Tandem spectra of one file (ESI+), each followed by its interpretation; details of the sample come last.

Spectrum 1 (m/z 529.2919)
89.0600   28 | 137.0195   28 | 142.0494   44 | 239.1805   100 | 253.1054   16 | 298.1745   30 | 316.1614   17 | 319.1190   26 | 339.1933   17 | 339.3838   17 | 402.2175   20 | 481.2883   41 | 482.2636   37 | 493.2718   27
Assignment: Precursor loses 2 H2O to 493.2718, CH4S to 481.2883. By mass alone: 89.0600 C4H9O2+. Often a marker: 89.0600 (polyethylene glycol unit); isomers are possible. Retention 16.4 min.

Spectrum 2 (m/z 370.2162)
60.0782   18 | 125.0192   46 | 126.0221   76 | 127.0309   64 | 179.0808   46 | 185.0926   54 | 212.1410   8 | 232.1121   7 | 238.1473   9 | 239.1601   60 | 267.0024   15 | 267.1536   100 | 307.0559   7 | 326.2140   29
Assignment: Candidate ion formulas, none certain: C18H32N3O3S+ (79% of fragment height). Retention 16.5 min.

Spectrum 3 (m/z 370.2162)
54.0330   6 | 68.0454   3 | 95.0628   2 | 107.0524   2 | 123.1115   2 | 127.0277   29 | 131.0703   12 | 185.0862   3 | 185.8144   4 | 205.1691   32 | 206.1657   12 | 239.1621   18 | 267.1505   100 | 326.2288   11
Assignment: Candidate ion formulas, none certain: C18H32N3O3S+ (86% of fragment height). By mass alone: 54.0330 C3H4N+. Retention 16.6 min.

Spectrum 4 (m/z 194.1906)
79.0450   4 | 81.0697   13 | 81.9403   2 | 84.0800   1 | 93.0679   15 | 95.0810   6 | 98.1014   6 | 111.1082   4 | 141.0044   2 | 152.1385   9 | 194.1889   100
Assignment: Ion formula C13H24N+; adduct and structure open. Retention 16.6 min.

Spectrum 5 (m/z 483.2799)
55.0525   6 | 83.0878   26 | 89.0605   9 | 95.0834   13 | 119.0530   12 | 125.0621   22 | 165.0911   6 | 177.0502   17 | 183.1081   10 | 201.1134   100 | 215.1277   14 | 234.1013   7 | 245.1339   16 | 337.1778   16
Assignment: By mass alone: 89.0605 C4H9O2+, 55.0525 C4H7+. Retention 16.7 min.

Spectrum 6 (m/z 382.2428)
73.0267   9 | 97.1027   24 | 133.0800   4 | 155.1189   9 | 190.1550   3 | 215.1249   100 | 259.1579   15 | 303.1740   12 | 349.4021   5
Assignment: By mass alone: 97.1027 C7H13+, 73.0267 C3H5O2+. Retention 16.7 min.

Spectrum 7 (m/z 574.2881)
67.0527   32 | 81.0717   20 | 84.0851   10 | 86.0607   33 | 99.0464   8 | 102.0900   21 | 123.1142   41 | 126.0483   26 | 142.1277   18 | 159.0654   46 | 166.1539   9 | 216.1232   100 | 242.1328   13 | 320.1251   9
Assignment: Best ion formula, uncertain: C27H44NO12+. A better scan would help confirm this. Retention 16.9 min.
Peak formulas, by exact mass: 216.1232 C10H18NO4+; 159.0654 C7H11O4+; 102.0900 C5H12NO+; 86.0607 C4H8NO+; 67.0527 C5H7+

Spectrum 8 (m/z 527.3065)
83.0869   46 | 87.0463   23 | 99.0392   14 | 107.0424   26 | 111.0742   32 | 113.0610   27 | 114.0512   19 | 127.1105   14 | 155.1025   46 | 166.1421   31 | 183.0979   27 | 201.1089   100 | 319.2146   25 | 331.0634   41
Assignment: By mass alone: 113.0610 C6H9O2+, 83.0869 C6H11+. Retention 16.9 min.

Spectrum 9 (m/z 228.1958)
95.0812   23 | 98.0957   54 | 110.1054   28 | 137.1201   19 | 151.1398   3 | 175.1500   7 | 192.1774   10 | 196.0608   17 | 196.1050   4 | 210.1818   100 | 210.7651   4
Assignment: Best ion formula, uncertain: C13H26NO2+. Retention 16.9 min.

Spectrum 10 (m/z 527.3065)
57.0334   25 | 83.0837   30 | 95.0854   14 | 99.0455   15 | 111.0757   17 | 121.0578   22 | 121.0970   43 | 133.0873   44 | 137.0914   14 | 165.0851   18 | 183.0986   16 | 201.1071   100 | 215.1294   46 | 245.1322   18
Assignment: Best ion formula, uncertain: C24H47O12+. A better scan would help confirm this. Some main peaks are unassigned, so the spectrum may be mixed. Retention 17.1 min.

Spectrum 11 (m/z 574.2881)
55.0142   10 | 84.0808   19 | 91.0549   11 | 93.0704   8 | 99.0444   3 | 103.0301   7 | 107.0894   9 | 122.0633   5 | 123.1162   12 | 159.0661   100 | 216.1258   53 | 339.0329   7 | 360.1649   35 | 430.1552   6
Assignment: Best ion formula, uncertain: C27H44NO12+. Retention 17.1 min.
Peak formulas, by exact mass: 360.1649 C16H26NO8+; 159.0661 C7H11O4+; 123.1162 C9H15+; 93.0704 C7H9+; 91.0549 C7H7+; 84.0808 C5H10N+

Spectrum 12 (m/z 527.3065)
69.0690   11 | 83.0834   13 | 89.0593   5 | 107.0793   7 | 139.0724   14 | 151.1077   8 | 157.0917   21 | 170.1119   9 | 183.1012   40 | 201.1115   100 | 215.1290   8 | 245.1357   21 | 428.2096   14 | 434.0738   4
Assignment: [M+H]+ of C24H46O12; best candidate, uncertain: O=C(CCCCCCC(=O)OCCOCCOCCOCCO)OCCOCCOCCOCCO. Retention 17.1 min.
Possible structures for C24H46O12 [M+H]+ (probability): O=C(CCCCCCC(=O)OCCOCCOCCOCCO)OCCOCCOCCOCCO, p=56%; other, p=44%
Peak formulas, by exact mass: 245.1357 C12H21O5+; 215.1290 C11H19O4+; 201.1115 C10H17O4+; 183.1012 C10H15O3+; 89.0593 C4H9O2+; 83.0834 C6H11+; 69.0690 C5H9+

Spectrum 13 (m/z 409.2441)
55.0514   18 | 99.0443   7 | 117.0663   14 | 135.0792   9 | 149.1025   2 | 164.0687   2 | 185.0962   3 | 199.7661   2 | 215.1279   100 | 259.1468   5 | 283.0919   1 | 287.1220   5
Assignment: Ion C19H37O9+, likely [M+H]+ of C19H36O9; structure open. A better scan would help confirm this. Retention 17.3 min.
Possible structures for C19H36O9 [M+H]+ (probability): O=C(O)CCCCCCCC(=O)OCCOCCOCCOCCOCCO (in silico), p=16%; other, p=84%
Peak formulas, by exact mass: 215.1279 C11H19O4+; 135.0792 C9H11O+; 99.0443 C5H7O2+

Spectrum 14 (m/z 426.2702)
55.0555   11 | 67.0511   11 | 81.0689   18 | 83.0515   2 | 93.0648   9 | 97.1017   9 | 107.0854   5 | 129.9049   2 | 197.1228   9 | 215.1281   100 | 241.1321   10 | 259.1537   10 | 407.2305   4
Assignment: Best ion formula, uncertain: C19H40NO9+. This ion alone may not settle the call. Retention 17.3 min.
Peak formulas, by exact mass: 215.1281 C11H19O4+; 107.0854 C8H11+; 97.1017 C7H13+; 81.0689 C6H9+; 55.0555 C4H7+

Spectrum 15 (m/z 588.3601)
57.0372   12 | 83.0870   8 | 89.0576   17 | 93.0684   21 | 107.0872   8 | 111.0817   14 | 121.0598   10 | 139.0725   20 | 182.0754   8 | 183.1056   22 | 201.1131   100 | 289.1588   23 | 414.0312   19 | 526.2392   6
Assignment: By mass alone: 111.0817 C7H11O+, 107.0872 C8H11+, 89.0576 C4H9O2+, 83.0870 C6H11+. Often a marker: 89.0576 (polyethylene glycol unit); isomers are possible. Retention 17.4 min.

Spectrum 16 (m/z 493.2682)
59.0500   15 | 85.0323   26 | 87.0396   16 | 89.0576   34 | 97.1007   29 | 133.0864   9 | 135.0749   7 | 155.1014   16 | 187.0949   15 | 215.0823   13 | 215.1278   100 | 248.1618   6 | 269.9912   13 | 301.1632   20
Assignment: By mass alone: 97.1007 C7H13+, 89.0576 C4H9O2+, 59.0500 C3H7O+. Often a marker: 89.0576 (polyethylene glycol unit); isomers are possible. Retention 17.5 min.

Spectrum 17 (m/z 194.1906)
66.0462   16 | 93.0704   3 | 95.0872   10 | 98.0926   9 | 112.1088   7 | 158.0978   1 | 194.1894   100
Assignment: Best ion formula, uncertain: C13H24N+. Retention 17.5 min.

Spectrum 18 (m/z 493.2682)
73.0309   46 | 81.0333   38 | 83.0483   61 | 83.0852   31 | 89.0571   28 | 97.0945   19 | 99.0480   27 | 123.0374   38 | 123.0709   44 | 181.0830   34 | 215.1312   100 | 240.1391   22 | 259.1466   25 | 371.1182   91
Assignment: By mass alone: 83.0852 C6H11+. Retention 17.5 min.

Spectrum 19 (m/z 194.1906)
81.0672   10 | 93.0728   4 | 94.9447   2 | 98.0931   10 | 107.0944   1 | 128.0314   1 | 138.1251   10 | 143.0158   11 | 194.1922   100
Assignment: Best ion formula, uncertain: C13H24N+. Retention 17.5 min.

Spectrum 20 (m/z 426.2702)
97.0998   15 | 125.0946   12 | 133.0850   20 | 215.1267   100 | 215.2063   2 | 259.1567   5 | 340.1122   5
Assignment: Ion C19H40NO9+, likely [M+NH4]+ of C19H36O9; structure open. Retention 17.5 min.
Possible structures for C19H36O9 [M+NH4]+ (probability): O=C(O)CCCCCCCC(=O)OCCOCCOCCOCCOCCO (in silico), p=16%; other, p=84%
Peak formulas, by exact mass: 215.1267 C11H19O4+; 133.0850 C6H13O3+; 125.0946 C8H13O+; 97.0998 C7H13+

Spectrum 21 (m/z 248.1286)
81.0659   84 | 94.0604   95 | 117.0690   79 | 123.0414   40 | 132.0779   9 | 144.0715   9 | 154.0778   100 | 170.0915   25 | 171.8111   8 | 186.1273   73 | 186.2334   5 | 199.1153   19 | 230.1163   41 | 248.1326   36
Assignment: Best ion formula, uncertain: C14H18NO3+. Retention 17.5 min.
Possible structures for C14H17NO3 [M+H]+ (probability): 2-oxo-N-phenyl-5-propyloxolane-3-carboxamide, CCCC1CC(C(=O)Nc2ccccc2)C(=O)O1, p=7%; CC1=CNC(C2=CC(O)=CC(C(=O)O)CC2)C=C1, p=5%; 2-oxo-N-phenyl-5-propan-2-yloxolane-3-carboxamide, CC(C)C1CC(C(=O)Nc2ccccc2)C(=O)O1, p=4%; O=C1OCC2=C1C13CC(O)CC=C1CCN3CC2 (in silico), p=4%; other, p=80%
Peak formulas, by exact mass: 230.1163 C14H16NO2+; 186.1273 C13H16N+; 117.0690 C9H9+

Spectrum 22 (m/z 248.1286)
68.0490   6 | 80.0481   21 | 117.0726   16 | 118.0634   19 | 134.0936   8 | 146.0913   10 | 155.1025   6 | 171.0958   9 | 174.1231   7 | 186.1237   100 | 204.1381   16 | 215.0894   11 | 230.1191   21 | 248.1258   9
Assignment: Ion C14H18NO3+, likely [M+H]+ of C14H17NO3; structure open. Retention 17.6 min.

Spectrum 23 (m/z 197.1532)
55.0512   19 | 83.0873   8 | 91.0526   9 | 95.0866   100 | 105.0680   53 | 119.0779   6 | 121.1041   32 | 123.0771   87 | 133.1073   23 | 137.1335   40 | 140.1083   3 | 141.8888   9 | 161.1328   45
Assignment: Ion C12H21O2+, likely [M+H]+ of C12H20O2; structure open. Retention 17.6 min.
Possible structures for C12H20O2 [M+H]+ (probability): 6-Dodecen-4-olide, CCCCCC=CCC1CCC(=O)O1, p=12%; 3,4,5-Trimethyl-5-pentyl-5H-furan-2-one, CCCCCC1(C)OC(=O)C(C)=C1C, p=9%; other, p=79%
Peak formulas, by exact mass: 161.1328 C12H17+; 137.1335 C10H17+; 105.0680 C8H9+; 95.0866 C7H11+; 91.0526 C7H7+

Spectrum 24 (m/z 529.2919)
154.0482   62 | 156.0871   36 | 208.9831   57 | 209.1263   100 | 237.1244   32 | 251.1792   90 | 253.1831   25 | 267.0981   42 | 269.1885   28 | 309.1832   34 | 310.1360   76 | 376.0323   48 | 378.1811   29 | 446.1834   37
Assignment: Not annotated. Retention 17.6 min.

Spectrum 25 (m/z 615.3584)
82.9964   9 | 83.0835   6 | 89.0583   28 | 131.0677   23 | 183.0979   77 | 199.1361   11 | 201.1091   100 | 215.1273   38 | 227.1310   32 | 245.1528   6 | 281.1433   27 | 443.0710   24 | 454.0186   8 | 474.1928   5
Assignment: By mass alone: 89.0583 C4H9O2+, 83.0835 C6H11+. Often a marker: 89.0583 (polyethylene glycol unit); isomers are possible. Retention 17.6 min.

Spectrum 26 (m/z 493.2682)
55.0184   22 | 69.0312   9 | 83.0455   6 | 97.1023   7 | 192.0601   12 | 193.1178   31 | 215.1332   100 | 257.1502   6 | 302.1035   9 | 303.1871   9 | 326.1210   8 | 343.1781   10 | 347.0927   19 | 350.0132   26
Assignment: By mass alone: 97.1023 C7H13+, 55.0184 C3H3O+. Retention 17.6 min.

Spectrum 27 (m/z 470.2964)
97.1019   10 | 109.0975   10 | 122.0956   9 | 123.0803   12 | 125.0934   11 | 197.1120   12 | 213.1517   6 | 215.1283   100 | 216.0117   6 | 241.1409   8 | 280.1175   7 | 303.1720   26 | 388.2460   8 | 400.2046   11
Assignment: By mass alone: 97.1019 C7H13+. Retention 17.8 min.

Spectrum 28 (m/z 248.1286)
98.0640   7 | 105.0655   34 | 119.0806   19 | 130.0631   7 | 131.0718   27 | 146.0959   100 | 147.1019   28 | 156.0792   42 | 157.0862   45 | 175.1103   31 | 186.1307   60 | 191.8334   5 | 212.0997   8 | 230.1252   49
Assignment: Best ion formula, uncertain: C14H18NO3+. A better scan would help confirm this. Retention 18.0 min.
Possible structures for C14H17NO3 [M+H]+ (probability): 3-oxo-4-(1-pyridin-3-ylcyclopentyl)butanoic acid, O=C(O)CC(=O)CC1(c2cccnc2)CCCC1, p=11%; N-(4-Hydroxypentyl)-3-carboxyindole, CC(O)CCCn1cc(C(=O)O)c2ccccc21, p=10%; other, p=79%
Peak formulas, by exact mass: 175.1103 C12H15O+; 157.0862 C8H13O3+; 156.0792 C11H10N+; 146.0959 C10H12N+; 130.0631 C9H8N+

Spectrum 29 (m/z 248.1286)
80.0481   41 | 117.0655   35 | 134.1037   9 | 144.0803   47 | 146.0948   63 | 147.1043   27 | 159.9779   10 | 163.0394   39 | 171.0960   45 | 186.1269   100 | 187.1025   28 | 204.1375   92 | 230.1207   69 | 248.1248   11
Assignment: Best ion formula, uncertain: C14H18NO3+. Retention 18.0 min.
Possible structures for C14H17NO3 [M+H]+ (probability): 3-oxo-4-(1-pyridin-3-ylcyclopentyl)butanoic acid, O=C(O)CC(=O)CC1(c2cccnc2)CCCC1, p=13%; N-(4-Hydroxypentyl)-3-carboxyindole, CC(O)CCCn1cc(C(=O)O)c2ccccc21, p=12%; other, p=75%
Peak formulas, by exact mass: 248.1248 precursor; 204.1375 C13H18NO+; 186.1269 C13H16N+; 163.0394 C9H7O3+; 146.0948 C10H12N+; 144.0803 C10H10N+; 80.0481 C5H6N+

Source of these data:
Organism: Streptomyces sp.
MS platform: 6530A Q-TOF LC/MS
Study design: Extracts of environmental Streptomyces and Nocardia actinobacterial isolates from Mexico were profiled by LC-MS/MS for natural products discovery. The design is a survey of isolates without treatment groups.
Preparation in this study: Bacterial extracts at 300 ng/uL, 2 uL injection, reverse phase C18 LC, positive electrospray ionization on an Agilent 6530A Q-TOF.
Strain: KL111A
Latitude and longitude as deposited: 18.06 N, 89.48 W
Data set: Mexican Actinobacterial Isolates
Tags: Streptomyces, Nocardia, Natural products
